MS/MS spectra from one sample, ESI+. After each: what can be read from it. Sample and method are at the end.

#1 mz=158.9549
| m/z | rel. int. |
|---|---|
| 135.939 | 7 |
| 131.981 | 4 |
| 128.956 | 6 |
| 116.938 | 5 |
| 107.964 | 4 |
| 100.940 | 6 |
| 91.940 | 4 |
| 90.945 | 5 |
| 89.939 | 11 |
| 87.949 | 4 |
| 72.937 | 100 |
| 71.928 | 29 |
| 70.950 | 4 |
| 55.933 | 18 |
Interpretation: Reads as inorganic or metal-containing ion. (p = 0.80). Observed at 27.9 min.

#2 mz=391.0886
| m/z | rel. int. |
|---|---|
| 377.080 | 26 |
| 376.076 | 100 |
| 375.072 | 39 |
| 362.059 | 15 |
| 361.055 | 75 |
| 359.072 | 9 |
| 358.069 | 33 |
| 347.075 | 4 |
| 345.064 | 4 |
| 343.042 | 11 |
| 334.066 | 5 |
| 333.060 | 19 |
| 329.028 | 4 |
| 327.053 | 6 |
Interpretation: Reads as metal adduct ion. (p = 0.60). Observed at 10.6 min.

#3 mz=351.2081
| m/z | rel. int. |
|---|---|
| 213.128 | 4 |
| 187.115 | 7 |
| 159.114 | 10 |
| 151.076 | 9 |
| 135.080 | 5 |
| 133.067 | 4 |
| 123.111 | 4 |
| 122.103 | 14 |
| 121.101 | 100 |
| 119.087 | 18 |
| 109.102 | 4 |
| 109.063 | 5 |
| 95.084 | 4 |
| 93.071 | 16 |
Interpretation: Ion formula probably C22H27N2O2+. (p = 0.84). Observed at 11.3 min.
Peak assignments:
- m/z 213.128 C15H17O+ (loss of C7H10N2O)
- m/z 159.114 C7H15N2O2+ (loss of C15H12)
- m/z 151.076 C9H11O2+
- m/z 109.102 C8H13+
- m/z 95.084 C7H11+
- m/z 93.071 C7H9+

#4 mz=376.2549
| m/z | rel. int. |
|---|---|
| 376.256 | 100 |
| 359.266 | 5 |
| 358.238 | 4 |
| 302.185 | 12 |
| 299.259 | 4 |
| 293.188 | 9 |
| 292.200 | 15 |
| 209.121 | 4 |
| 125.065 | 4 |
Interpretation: Ion formula probably C21H34N3O3+. This scan alone may not settle the call. Observed at 23.8 min.

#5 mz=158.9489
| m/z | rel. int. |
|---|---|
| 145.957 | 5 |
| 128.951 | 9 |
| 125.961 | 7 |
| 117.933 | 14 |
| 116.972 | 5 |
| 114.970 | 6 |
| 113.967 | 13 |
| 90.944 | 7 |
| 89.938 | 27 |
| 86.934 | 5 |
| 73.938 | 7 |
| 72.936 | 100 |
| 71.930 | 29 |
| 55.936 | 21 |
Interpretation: Reads as inorganic or metal-containing ion. (p = 0.80). Observed at 27.7 min.

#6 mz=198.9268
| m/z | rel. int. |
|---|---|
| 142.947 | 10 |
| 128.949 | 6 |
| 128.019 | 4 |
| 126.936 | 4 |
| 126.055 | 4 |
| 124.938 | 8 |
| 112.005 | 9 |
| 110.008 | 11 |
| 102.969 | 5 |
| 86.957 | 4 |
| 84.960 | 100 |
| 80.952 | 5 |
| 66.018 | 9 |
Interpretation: Reads as inorganic or metal-containing ion. (p = 0.80). Observed at 0.7 min.

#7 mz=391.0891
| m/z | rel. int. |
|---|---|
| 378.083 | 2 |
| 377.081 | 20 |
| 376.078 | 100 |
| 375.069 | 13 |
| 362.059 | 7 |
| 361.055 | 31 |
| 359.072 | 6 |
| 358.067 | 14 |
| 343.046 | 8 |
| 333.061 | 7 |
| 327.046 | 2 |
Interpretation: Reads as metal adduct ion. (p = 0.60). Observed at 10.1 min.

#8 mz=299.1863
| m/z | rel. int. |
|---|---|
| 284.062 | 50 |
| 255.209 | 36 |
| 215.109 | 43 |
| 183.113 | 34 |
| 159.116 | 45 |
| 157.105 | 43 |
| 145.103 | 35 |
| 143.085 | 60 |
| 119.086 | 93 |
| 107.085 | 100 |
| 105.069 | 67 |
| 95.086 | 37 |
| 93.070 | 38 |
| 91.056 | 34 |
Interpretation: Ion formula probably C16H27O5+. This scan alone may not settle the call. (p = 0.67). Observed at 14.7 min.
Peak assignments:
- m/z 215.109 C14H15O2+ (loss of C2H12O3)
- m/z 159.116 C12H15+ (loss of C4H12O5)
- m/z 143.085 C11H11+ (loss of C5H16O5)
- m/z 119.086 C9H11+ (loss of C7H16O5)
- m/z 107.085 C8H11+ (loss of C8H16O5)
- m/z 105.069 C8H9+ (loss of C8H18O5)
- m/z 95.086 C7H11+
- m/z 93.070 C7H9+
- m/z 91.056 C7H7+
Candidates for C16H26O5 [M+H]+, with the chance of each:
- 4-Epi-7-epi-brefeldin A seco-acid, CC(O)CCCC=CC1CC(O)CC1C(O)C=CC(=O)O 0.09
- Artemether, COC1OC2OC3(C)CCC4C(C)CCC(C1C)C24OO3 0.04
- none of these 0.87

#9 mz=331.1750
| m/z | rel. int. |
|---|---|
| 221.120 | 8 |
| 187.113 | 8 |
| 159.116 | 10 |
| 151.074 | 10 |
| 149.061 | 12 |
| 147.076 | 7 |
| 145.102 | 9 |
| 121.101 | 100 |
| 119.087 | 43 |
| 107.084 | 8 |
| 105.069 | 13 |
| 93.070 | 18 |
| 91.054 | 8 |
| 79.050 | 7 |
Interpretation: Ion formula probably C16H27O7+. This spectrum alone may not be enough to confirm it. (p = 0.65). Observed at 15.0 min.
Peak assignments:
- m/z 221.120 C13H17O3+ (loss of C3H10O4)
- m/z 187.113 C13H15O+ (loss of C3H12O6)
- m/z 159.116 C12H15+ (loss of C4H12O7)
- m/z 151.074 C9H11O2+ (loss of C7H16O5)
- m/z 149.061 C9H9O2+ (loss of C7H18O5)
- m/z 119.087 C9H11+
- m/z 107.084 C8H11+
- m/z 105.069 C8H9+
- m/z 93.070 C7H9+
- m/z 91.054 C7H7+

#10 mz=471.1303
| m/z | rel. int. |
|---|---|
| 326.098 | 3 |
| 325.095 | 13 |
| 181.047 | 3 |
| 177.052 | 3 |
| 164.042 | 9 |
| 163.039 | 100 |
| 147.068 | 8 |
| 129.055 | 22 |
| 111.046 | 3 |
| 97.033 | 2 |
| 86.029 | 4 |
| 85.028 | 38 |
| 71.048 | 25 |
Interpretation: Reads as metal adduct ion. (p = 0.58). Observed at 5.9 min.

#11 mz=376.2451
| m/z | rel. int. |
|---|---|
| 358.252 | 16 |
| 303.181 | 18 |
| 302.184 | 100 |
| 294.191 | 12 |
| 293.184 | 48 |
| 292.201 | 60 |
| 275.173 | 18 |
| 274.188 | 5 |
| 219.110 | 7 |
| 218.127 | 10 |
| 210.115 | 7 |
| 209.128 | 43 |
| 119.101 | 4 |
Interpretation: Ion formula probably C22H34NO4+. This scan alone may not settle the call. (p = 0.79). Observed at 12.8 min.

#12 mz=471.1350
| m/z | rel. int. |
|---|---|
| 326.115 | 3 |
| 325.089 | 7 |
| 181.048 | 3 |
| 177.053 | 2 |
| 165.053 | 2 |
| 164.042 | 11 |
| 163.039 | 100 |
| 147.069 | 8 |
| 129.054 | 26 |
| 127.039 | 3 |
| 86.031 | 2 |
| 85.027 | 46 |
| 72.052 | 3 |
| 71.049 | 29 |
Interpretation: Reads as metal adduct ion. (p = 0.58). Observed at 5.9 min.

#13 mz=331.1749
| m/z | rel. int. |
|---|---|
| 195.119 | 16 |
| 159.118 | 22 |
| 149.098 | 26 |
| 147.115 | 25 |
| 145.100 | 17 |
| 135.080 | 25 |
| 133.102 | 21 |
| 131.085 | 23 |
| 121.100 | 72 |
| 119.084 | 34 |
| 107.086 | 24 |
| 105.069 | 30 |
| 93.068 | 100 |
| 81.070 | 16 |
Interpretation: Ion formula probably C16H27O7+. This spectrum alone may not be enough to confirm it. (p = 0.66). Observed at 16.5 min.
Peak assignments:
- m/z 195.119 C15H15+ (loss of CH12O7)
- m/z 159.118 C12H15+ (loss of C4H12O7)
- m/z 149.098 C10H13O+ (loss of C6H14O6)
- m/z 147.115 C11H15+ (loss of C5H12O7)
- m/z 133.102 C10H13+ (loss of C6H14O7)
- m/z 131.085 C10H11+
- m/z 119.084 C9H11+
- m/z 107.086 C8H11+
- m/z 105.069 C8H9+
- m/z 93.068 C7H9+
- m/z 81.070 C6H9+

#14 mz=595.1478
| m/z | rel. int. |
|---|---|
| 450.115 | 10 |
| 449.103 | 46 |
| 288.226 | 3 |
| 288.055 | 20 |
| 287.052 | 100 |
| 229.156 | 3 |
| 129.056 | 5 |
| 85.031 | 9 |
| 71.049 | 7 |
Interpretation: Likely formula C30H26O13 ([M+H]+, ion C30H27O13+). Likely class: Flavonoids. (p = 0.73). Observed at 5.7 min.
Peak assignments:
- m/z 129.056 C6H9O3+
- m/z 71.049 C4H7O+
Candidates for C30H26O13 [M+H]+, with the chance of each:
- Tiliroside, O=C(C=Cc1ccc(O)cc1)OCC1OC(Oc2c(-c3ccc(O)cc3)oc3cc(O)cc(O)c3c2=O)C(O)C(O)C1O 0.10
- buddlenoid A, O=C(C=Cc1ccc(O)cc1)OCC1OC(Oc2cc(O)c3c(=O)c(O)c(-c4ccc(O)cc4)oc3c2)C(O)C(O)C1O 0.05
- O=C(C=Cc1ccc(O)cc1)OCC1OC(Oc2cc3c(O)cc(=O)cc-3oc2-c2ccc(O)c(O)c2)C(O)C(O)C1O 0.04
- 7-O-(4-Hydroxycinnamoyl) astragalin, O=C(C=Cc1ccc(O)cc1)Oc1cc(O)c2c(=O)c(OC3OC(CO)C(O)C(O)C3O)c(-c3ccc(O)cc3)oc2c1 0.03
- none of these 0.78

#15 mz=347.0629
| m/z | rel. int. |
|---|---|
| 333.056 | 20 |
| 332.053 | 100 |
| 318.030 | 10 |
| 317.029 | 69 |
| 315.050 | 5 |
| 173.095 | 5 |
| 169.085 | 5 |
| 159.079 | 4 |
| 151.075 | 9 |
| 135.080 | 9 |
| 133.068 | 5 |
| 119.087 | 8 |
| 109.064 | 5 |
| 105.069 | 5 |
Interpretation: Reads as metal adduct ion. This scan alone may not settle the call. (p = 0.51). Observed at 8.6 min.

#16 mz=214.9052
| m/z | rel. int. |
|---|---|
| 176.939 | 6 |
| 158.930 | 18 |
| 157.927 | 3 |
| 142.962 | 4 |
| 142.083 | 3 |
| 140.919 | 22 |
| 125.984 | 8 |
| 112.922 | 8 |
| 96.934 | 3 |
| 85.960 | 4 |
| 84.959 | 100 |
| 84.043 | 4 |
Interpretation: Reads as inorganic or metal-containing ion. (p = 0.80). Observed at 0.7 min.

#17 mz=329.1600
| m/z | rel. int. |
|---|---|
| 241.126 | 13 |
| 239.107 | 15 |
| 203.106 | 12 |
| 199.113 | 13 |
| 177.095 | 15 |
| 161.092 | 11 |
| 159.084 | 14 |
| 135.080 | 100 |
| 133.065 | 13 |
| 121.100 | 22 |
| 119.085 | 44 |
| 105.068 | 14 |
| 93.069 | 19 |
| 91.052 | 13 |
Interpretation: Ion formula probably C16H25O7+. (p = 0.58). Observed at 10.4 min.
Peak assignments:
- m/z 241.126 C9H21O7+ (loss of C7H4)
- m/z 239.107 C16H15O2+ (loss of H10O5)
- m/z 203.106 C13H15O2+ (loss of C3H10O5)
- m/z 199.113 C14H15O+ (loss of C2H10O6)
- m/z 133.065 C9H9O+ (loss of C7H16O6)
- m/z 119.085 C9H11+
- m/z 93.069 C7H9+
- m/z 91.052 C7H7+

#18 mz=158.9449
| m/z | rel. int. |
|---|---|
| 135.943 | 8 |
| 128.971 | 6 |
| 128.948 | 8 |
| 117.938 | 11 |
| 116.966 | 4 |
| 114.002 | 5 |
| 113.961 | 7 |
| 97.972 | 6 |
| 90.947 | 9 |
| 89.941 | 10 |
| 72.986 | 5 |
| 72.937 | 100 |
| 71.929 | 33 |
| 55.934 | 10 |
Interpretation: Reads as inorganic or metal-containing ion. (p = 0.80). Observed at 27.8 min.

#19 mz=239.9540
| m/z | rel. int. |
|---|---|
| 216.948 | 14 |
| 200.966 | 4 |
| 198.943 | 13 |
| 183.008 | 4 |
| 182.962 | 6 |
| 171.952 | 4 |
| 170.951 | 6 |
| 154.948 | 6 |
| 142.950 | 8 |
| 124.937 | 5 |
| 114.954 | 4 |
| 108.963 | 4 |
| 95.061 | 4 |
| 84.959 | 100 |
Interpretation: Reads as inorganic or metal-containing ion. (p = 0.80). Observed at 0.7 min.

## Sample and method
Sample origin: Eremophila foliosissima
MS platform: micrOTOF-Q II
Setting: eremean
Material: leaf extract
Phylogenetic clade: h12
Study: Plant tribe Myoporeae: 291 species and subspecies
